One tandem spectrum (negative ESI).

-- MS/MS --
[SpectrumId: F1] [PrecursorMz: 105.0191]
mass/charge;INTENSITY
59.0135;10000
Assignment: Composition C3H5O4-; not identified further. This scan alone may not settle the call. Estimated probability 0.98. Eluted at 15.8 min. Collision energy 35.
Assigned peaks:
  59.0135 C2H3O2- (loss of CH2O2)

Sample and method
Organism: Vibrio cholerae
MS platform: Thermo Fusion Orbitrap
Method: hilic neg
Strain: N16961 background
Material: bacterial cells
Sample: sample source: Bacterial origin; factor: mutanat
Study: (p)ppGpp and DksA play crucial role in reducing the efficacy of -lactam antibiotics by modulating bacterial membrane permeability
